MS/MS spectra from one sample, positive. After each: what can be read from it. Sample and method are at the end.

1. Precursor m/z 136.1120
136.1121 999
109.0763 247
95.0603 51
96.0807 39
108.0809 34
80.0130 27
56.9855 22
Best ion formula, uncertain: C9H14N+. Retention 11.1 min.

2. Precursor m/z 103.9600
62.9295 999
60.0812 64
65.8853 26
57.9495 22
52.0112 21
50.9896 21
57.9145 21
Likely inorganic or metal-containing ion. This scan alone may not settle the call. Retention 11.2 min.

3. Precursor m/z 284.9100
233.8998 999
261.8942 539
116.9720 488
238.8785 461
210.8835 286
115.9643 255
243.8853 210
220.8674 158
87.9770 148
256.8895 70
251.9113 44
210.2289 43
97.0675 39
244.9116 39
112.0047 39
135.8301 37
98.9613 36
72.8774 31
Likely inorganic or metal-containing ion. Retention 11.2 min.

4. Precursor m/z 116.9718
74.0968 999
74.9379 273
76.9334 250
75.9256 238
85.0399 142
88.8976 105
Likely inorganic or metal-containing ion. Retention 11.2 min.

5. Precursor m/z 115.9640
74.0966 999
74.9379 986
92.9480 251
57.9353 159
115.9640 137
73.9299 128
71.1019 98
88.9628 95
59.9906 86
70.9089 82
Likely inorganic or metal-containing ion. Retention 11.2 min.

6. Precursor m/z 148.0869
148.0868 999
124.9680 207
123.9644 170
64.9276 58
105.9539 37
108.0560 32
Best ion formula, uncertain: C8H10N3+. This scan alone may not settle the call. Retention 11.3 min.

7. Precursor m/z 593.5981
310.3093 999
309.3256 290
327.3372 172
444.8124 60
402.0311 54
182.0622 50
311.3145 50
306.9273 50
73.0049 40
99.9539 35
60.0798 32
Likely CCCCCCCCCCCCCCCCCC(=O)NCCNC(=O)CCCCCCCCCCCCCCCCC or a close isomer (C38H76N2O2, [M+H]+). Retention 11.3 min.
Peaks: 309.3256 C20H41N2+; 310.3093 C20H40NO+; 327.3372 C20H43N2O+
Ranked candidates for C38H76N2O2 [M+H]+: 0.74 CCCCCCCCCCCCCCCCCC(=O)NCCNC(=O)CCCCCCCCCCCCCCCCC; 0.26 other

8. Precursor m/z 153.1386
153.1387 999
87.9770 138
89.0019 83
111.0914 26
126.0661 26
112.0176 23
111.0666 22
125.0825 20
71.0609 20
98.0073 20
The ion is C9H17N2+. This scan alone may not settle the call. Retention 11.3 min.

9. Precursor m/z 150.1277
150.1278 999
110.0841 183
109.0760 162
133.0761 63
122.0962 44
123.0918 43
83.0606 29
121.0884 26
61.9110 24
The ion is C10H16N+. Retention 11.4 min.

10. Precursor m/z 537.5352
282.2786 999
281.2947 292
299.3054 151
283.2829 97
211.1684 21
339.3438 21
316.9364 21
Tentatively N-[2-(hexadecanoylamino)ethyl]hexadecanamide, CCCCCCCCCCCCCCCC(=O)NCCNC(=O)CCCCCCCCCCCCCCC or a related isomer (C34H68N2O2, [M+H]+). Likely class: Fatty Acyls. Retention 11.4 min.
Peaks: 281.2947 C18H37N2+; 282.2786 C18H36NO+; 299.3054 C18H39N2O+
Ranked candidates for C34H68N2O2 [M+H]+: 0.68 N-[2-(hexadecanoylamino)ethyl]hexadecanamide, CCCCCCCCCCCCCCCC(=O)NCCNC(=O)CCCCCCCCCCCCCCC; 0.32 other

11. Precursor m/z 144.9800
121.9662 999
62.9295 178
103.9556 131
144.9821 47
Likely inorganic or metal-containing ion. This scan alone may not settle the call. Retention 11.4 min.

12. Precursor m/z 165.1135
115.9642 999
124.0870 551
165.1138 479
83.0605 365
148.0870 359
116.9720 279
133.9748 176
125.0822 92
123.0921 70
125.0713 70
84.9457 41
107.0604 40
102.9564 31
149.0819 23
Best ion formula, uncertain: C8H13N4+. Retention 11.4 min.

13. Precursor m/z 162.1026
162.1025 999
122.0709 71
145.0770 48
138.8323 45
C9H12N3+; most likely C9H11N3 as [M+H]+. No structure assigned. This scan alone may not settle the call. Retention 11.5 min.
Peaks: 122.0709 C6H8N3+ (C3H4 lost); 145.0770 C9H9N2+ (NH3 lost); 162.1025 precursor
Ranked candidates for C9H11N3 [M+H]+: 0.19 4H-quinoline-3,3-diamine, NC1(N)C=Nc2ccccc2C1; 0.10 1,2-dihydroquinoline-5,6-diamine, Nc1ccc2c(c1N)C=CCN2; 0.04 4H-isoquinoline-3,3-diamine, NC1(N)Cc2ccccc2C=N1; 0.04 5-(1-aminobut-3-ynyl)pyridin-3-amine, C#CCC(N)c1cncc(N)c1; 0.63 other

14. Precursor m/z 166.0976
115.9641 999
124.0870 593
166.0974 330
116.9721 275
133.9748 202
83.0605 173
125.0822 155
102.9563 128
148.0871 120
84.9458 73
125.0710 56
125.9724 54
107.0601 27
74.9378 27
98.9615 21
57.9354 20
The ion is C8H12N3O+. This scan alone may not settle the call. Much of the strong signal is not assigned to this ion. Retention 11.5 min.

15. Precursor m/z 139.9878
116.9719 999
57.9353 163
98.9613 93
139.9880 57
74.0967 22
Likely inorganic or metal-containing ion. Retention 11.5 min.

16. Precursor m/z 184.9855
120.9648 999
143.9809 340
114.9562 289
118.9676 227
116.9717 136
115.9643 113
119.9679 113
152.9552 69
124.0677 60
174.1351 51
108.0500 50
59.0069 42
Likely inorganic or metal-containing ion. Retention 11.5 min.

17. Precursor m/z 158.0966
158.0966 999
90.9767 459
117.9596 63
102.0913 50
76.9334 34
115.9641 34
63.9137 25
Likely inorganic or metal-containing ion. This scan alone may not settle the call. Retention 11.5 min.

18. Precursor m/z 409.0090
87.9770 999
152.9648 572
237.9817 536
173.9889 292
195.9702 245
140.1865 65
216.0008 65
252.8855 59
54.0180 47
Likely inorganic or metal-containing ion. Retention 11.5 min.

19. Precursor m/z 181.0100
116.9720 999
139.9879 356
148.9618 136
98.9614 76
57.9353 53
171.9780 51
Likely inorganic or metal-containing ion. Retention 11.6 min.

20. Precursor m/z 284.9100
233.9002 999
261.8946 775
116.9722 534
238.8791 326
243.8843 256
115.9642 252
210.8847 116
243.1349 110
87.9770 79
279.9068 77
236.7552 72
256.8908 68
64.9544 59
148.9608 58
Likely inorganic or metal-containing ion. Retention 11.7 min.

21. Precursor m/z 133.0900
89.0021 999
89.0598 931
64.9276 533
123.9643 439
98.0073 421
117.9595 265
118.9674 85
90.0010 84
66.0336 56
Fragments with one fitting formula: 66.0336 C4H4N+. Retention 11.7 min.

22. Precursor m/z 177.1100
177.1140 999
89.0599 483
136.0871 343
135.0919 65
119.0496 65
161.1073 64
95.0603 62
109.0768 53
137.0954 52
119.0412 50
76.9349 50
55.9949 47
The ion at 89.0599 would be the monomer if this is a proton-bound dimer. Fragments with one fitting formula: 109.0768 C6H9N2+, 95.0603 C5H7N2+. Retention 11.7 min.

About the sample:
Organism or sample type: Mus musculus
Acquired on: Q Exactive
Study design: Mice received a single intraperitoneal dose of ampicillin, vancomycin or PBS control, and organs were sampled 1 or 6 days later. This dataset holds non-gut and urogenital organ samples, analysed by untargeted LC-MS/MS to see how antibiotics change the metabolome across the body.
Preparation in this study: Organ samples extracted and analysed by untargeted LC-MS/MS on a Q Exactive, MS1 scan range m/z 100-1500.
Sex: female
Material: lung
Project: ABX 3D Mouse Plates 22-28
Keywords: 3DMouse
